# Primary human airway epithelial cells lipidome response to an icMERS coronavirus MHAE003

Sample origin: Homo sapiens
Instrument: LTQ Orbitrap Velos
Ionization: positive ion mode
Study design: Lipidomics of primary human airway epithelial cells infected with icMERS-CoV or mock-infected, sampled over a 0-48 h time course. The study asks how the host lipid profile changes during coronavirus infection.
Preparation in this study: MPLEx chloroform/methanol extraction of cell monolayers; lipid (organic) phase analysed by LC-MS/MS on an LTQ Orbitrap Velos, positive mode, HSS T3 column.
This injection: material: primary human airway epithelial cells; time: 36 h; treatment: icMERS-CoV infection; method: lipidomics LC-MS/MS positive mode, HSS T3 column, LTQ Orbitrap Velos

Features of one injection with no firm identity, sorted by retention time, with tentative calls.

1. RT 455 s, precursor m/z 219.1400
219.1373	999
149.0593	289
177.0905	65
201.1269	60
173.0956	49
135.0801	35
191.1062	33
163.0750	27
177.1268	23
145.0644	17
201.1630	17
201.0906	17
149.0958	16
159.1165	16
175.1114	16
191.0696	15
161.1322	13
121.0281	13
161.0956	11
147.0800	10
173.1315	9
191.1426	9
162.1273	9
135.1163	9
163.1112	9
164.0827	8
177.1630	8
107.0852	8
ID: Ion C14H19O2+, likely [M+H]+ of C14H18O2; structure open.
Peaks: 121.0281 C7H5O2+ (C7H14 lost); 135.0801 C9H11O+ (C5H8O lost); 145.0644 C10H9O+ (C4H10O lost); 149.0593 C9H9O2+ (C5H10 lost); 149.0958 C10H13O+ (C4H6O lost); 159.1165 C12H15+ (C2H4O2 lost); 161.1322 C12H17+ (C2H2O2 lost); 163.0750 C10H11O2+ (C4H8 lost); 173.0956 C12H13O+ (C2H6O lost); 175.1114 C12H15O+ (C2H4O lost); 177.0905 C11H13O2+ (C3H6 lost); 177.1268 C12H17O+ (C2H2O lost); 191.1062 C12H15O2+ (C2H4 lost); 201.1269 C14H17O+ (H2O lost); 219.1373 C14H19O2+ precursor

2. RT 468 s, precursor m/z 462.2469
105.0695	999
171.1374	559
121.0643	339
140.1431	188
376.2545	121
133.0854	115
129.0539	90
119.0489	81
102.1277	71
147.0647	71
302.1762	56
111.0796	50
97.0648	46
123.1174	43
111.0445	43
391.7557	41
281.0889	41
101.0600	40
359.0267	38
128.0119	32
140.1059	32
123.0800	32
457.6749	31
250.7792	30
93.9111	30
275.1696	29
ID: Candidate ion formulas, none certain: C25H36NO7+ (89% of fragment height). Assuming C25H36NO7+: main product ions: 302.1762 C18H24NO3+, 171.1374 C10H19O2+, 147.0647 C6H11O4+, 129.0539 C6H9O3+, 123.1174 C9H15+, 121.0643 C8H9O+, 119.0489 C8H7O+, 111.0796 C7H11O+, 111.0445 C6H7O2+, 105.0695 C8H9+, 97.0648 C6H9O+. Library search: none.

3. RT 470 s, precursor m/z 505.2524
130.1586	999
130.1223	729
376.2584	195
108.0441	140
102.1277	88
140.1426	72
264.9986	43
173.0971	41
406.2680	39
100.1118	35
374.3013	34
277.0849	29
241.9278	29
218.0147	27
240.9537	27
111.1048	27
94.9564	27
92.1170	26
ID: Fragments with one fitting formula: 140.1426 C9H18N+, 130.1586 C8H20N+, 102.1277 C6H16N+. No confident formula. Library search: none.

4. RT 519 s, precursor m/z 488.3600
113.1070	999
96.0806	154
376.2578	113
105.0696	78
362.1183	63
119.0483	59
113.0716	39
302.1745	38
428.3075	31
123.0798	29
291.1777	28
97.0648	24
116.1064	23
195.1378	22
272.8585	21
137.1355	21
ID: Fragments with one fitting formula: 113.1070 C6H13N2+, 105.0696 C8H9+, 96.0806 C6H10N+. No confident formula. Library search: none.

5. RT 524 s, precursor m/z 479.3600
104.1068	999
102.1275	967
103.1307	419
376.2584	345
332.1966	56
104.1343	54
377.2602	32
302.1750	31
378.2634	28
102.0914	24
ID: Fragments with one fitting formula: 104.1068 C5H14NO+, 102.1275 C6H16N+. Possible markers: 104.1068 (choline). No confident formula. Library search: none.

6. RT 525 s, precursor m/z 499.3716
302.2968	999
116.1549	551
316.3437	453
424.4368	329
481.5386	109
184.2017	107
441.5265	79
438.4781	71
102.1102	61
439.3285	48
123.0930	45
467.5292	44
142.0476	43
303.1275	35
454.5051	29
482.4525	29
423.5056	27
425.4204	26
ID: Composition C27H51N2O6+; not identified further. This scan alone may not settle the call.

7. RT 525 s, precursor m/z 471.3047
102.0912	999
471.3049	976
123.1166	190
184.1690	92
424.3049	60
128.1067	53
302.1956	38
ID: Ion C24H43N2O7+, likely [M+H]+ of C24H42N2O7; structure open.
Peaks: 102.0912 C5H12NO+; 123.1166 C9H15+; 128.1067 C7H14NO+; 184.1690 C11H22NO+; 471.3049 C24H43N2O7+ precursor

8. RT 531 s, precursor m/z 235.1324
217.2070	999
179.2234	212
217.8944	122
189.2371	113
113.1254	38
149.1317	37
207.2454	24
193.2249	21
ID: Ion formula probably C14H19O3+. This scan alone may not settle the call. Some main peaks are unassigned, so the spectrum may be mixed.

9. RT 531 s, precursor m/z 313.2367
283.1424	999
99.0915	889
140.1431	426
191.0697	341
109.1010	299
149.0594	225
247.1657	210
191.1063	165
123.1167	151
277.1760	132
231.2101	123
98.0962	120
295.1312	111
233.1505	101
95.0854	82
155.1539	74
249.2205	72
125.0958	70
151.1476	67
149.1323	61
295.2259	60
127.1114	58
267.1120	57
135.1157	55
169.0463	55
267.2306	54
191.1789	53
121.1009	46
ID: Fragments with one fitting formula: 155.1539 C9H19N2+, 151.1476 C11H19+, 149.1323 C11H17+, 140.1431 C9H18N+, 135.1157 C10H15+, 123.1167 C9H15+, 109.1010 C8H13+, 99.0915 C5H11N2+, 98.0962 C6H12N+, 95.0854 C7H11+. No confident formula. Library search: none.

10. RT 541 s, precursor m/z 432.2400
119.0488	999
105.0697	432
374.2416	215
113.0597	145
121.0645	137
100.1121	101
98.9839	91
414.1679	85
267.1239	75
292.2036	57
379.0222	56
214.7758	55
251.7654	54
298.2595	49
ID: Fragments with one fitting formula: 113.0597 C6H9O2+, 105.0697 C8H9+, 100.1121 C6H14N+. No confident formula. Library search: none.

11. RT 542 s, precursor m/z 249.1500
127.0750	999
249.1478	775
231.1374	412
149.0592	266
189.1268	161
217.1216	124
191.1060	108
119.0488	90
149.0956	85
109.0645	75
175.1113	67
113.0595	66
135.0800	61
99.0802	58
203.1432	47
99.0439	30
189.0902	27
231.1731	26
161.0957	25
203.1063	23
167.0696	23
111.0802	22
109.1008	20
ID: Ion C15H21O3+, likely [M+H]+ of C15H20O3; structure open.
Peaks: 99.0802 C6H11O+; 109.0645 C7H9O+; 113.0595 C6H9O2+; 119.0488 C8H7O+; 127.0750 C7H11O2+; 135.0800 C9H11O+; 149.0592 C9H9O2+; 149.0956 C10H13O+; 175.1113 C12H15O+ (C3H6O2 lost); 189.1268 C13H17O+ (C2H4O2 lost); 191.1060 C12H15O2+ (C3H6O lost); 203.1432 C14H19O+ (CH2O2 lost); 217.1216 C14H17O2+ (CH4O lost); 231.1374 C15H19O2+ (H2O lost); 249.1478 C15H21O3+ precursor

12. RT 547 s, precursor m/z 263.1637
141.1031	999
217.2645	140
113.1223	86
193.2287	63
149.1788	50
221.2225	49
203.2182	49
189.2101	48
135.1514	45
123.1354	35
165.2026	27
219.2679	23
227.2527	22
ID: Composition C16H23O3+; not identified further. This scan alone may not settle the call. Some main peaks are unassigned, so the spectrum may be mixed.

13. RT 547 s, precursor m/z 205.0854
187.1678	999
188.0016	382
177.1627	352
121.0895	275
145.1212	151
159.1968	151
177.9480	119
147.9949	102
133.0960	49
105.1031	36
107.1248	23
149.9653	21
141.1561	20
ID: Composition C12H13O3+; not identified further. This scan alone may not settle the call. Some main peaks are unassigned, so the spectrum may be mixed.

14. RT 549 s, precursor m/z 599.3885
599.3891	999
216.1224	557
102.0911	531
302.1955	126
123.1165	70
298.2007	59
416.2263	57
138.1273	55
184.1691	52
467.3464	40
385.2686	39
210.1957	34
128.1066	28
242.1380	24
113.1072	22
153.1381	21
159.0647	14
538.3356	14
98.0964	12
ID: Fragments with one fitting formula: 138.1273 C9H16N+, 123.1165 C9H15+. Candidate ion formulas, none certain: C31H55N2O9+ (96% of fragment height). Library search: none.

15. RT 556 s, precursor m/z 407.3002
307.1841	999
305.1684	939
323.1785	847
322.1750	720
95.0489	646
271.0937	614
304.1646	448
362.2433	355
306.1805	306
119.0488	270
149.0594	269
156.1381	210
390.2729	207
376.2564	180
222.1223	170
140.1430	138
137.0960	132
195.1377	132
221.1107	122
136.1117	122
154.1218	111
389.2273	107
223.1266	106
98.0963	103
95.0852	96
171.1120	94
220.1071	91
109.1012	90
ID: Ion formula probably C22H39N4O3+. This scan alone may not settle the call.

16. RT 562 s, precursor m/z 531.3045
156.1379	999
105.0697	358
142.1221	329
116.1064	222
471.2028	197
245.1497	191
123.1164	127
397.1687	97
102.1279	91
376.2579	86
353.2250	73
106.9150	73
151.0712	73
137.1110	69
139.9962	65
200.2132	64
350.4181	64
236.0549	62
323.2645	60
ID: Fragments with one fitting formula: 123.1164 C9H15+, 105.0697 C8H9+, 102.1279 C6H16N+. No confident formula. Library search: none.

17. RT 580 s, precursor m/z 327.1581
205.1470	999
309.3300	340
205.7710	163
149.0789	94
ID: Composition C20H23O4+; not identified further. This scan alone may not settle the call. Some main peaks are unassigned, so the spectrum may be mixed.

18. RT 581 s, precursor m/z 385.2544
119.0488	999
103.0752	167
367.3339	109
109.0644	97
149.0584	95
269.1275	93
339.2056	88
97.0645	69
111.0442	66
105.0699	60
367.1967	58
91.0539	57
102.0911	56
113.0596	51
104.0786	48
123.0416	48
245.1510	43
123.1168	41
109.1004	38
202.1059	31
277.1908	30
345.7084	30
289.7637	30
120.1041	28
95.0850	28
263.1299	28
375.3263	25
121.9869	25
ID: Fragments with one fitting formula: 111.0442 C6H7O2+, 105.0699 C8H9+, 91.0539 C7H7+. No confident formula. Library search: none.

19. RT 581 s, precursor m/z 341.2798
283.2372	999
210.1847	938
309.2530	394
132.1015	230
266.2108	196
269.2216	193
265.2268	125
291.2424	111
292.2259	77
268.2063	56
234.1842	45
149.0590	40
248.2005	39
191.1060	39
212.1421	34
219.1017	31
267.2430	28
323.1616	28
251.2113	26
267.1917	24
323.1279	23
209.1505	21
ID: Neutral losses: CH4O to 309.2530. Candidate ion formulas, none certain: C19H37N2O3+ (81% of fragment height). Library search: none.
